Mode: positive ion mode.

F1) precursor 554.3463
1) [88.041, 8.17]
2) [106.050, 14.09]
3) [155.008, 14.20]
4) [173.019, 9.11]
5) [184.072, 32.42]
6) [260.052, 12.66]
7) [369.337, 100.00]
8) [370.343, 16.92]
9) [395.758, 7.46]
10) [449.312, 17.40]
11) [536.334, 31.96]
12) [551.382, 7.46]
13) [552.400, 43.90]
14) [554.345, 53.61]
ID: Likely the lipid LPS 20:0 (C26H52NO9P, [M+H]+). Elutes at 6.6 min.
Annotated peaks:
- 106.050 C3H8NO3+
- 184.072 C5H15NO4P+
- 260.052 C6H15NO8P+
- 369.337 C23H45O3+
- 449.312 C26H43NO5+•
- 536.334 C26H51NO8P+ loss of H2O
- 554.345 precursor

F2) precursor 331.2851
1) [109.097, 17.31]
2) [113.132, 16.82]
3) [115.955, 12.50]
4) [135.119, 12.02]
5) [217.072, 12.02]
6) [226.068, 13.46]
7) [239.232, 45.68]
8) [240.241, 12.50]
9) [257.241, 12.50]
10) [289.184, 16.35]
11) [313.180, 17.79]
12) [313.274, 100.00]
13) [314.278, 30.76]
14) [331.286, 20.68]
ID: C19H39O4+; most likely C19H38O4 as [M+H]+. No structure assigned. Much of the strong signal is not assigned to this ion. Elutes at 6.6 min.

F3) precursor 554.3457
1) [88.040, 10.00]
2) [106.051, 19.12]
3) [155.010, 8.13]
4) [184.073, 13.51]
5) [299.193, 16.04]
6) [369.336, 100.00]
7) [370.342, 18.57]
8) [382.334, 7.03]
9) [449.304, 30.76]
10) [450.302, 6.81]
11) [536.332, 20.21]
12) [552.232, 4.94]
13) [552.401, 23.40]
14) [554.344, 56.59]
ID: Likely the lipid LPS 20:0 (C26H52NO9P, [M+H]+). Elutes at 6.7 min.
Annotated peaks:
- 155.010 C3H8O5P+
- 184.073 C5H15NO4P+
- 369.336 C23H45O3+
- 536.332 C26H51NO8P+ loss of H2O
- 554.344 precursor

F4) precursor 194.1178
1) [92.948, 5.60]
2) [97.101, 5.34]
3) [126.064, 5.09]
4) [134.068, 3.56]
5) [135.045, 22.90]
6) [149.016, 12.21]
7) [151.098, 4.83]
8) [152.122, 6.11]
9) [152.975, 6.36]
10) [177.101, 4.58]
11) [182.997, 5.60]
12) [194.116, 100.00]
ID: Ion formula probably C11H16NO2+. A better scan would help confirm this. Elutes at 6.7 min.

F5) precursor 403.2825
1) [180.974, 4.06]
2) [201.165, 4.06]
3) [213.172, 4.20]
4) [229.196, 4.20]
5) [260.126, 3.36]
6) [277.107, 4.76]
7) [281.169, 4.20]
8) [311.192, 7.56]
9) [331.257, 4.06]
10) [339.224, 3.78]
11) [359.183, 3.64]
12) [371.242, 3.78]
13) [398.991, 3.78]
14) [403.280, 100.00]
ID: No confident formula. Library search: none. Elutes at 6.7 min.

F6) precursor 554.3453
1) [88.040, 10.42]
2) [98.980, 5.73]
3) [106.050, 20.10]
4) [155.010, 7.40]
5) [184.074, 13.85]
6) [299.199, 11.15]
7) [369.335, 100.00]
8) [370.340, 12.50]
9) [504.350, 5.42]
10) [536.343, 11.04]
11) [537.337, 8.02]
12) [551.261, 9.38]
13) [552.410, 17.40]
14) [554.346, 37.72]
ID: Tentatively the lipid LPS 20:0 (C26H52NO9P, [M+H]+). Elutes at 6.7 min.
Annotated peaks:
- 88.040 C3H6NO2+
- 106.050 C3H8NO3+
- 155.010 C3H8O5P+
- 184.074 C5H15NO4P+
- 299.199 C20H27O2+
- 369.335 C23H45O3+
- 554.346 precursor

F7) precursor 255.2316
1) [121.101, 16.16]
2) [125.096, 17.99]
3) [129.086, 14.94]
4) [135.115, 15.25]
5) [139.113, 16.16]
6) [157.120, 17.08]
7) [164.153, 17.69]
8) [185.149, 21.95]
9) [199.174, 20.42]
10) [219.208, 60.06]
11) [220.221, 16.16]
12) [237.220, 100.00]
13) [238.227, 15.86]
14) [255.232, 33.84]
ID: Ion formula C16H31O2+; adduct and structure open. Elutes at 6.7 min.

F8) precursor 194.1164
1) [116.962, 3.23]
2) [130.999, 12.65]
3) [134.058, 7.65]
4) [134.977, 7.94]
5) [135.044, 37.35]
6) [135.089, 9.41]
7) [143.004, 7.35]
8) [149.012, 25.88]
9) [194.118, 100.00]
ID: Ion formula probably C11H16NO2+. Elutes at 6.7 min.

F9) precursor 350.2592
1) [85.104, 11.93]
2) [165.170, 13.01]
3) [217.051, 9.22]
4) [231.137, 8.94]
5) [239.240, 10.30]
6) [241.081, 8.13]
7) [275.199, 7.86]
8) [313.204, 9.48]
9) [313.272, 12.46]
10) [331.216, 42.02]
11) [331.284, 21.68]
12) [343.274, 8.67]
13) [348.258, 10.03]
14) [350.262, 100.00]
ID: No confident formula. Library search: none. Elutes at 6.8 min.

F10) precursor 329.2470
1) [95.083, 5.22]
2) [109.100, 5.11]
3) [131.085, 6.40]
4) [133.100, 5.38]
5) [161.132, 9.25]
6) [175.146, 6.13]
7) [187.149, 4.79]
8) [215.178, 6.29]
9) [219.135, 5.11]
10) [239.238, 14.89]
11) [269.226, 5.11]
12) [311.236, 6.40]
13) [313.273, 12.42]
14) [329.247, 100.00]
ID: Ion formula C22H33O2+; adduct and structure open. A better scan would help confirm this. Elutes at 6.9 min.

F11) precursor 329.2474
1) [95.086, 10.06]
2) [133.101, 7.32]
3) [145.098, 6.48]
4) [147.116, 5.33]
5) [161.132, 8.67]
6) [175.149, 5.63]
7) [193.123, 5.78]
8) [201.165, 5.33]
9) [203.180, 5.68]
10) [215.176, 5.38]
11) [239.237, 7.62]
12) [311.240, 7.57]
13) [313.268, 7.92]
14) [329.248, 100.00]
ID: Ion formula C22H33O2+; adduct and structure open. A better scan would help confirm this. Elutes at 6.9 min.

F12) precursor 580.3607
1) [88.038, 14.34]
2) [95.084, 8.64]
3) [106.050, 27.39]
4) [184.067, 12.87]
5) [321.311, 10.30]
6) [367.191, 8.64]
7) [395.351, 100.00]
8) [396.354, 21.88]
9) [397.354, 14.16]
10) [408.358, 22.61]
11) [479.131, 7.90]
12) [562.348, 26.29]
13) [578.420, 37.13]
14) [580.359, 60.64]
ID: Likely the lipid LPS 22:1 (C28H54NO9P, [M+H]+). Elutes at 6.9 min.
Annotated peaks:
- 88.038 C3H6NO2+
- 95.084 C7H11+
- 106.050 C3H8NO3+
- 395.351 C25H47O3+
- 408.358 C22H51NO3P+
- 562.348 C28H53NO8P+ loss of H2O
- 580.359 precursor

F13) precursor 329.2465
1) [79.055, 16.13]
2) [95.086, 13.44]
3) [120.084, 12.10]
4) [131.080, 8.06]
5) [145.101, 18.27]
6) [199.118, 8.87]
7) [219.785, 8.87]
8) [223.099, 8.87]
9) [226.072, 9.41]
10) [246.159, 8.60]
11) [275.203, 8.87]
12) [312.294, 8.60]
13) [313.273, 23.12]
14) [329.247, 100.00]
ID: Ion formula probably C22H33O2+. Elutes at 6.9 min.

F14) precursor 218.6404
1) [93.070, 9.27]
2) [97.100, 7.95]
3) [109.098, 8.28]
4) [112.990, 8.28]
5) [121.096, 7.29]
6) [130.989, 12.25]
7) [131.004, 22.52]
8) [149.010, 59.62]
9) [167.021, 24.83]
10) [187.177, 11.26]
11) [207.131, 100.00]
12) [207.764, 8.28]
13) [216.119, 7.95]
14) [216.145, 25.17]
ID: No confident formula. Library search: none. Elutes at 7.0 min.

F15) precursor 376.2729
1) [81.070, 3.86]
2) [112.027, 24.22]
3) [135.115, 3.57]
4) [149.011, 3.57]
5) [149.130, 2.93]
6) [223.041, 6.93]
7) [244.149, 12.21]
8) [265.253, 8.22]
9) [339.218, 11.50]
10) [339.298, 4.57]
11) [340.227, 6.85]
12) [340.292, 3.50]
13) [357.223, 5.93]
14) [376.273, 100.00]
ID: By mass alone: 81.070 C6H9+. No confident formula. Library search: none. Elutes at 7.0 min.

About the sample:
Organism: Mus musculus
Instrument: Bruker impact HD (Q-TOF)
Preparation in this study: Tissue and biofluid extracts analysed by LC-MS/MS on a Bruker impact HD Q-TOF.
This injection: time: embryonic day 17.5
Project: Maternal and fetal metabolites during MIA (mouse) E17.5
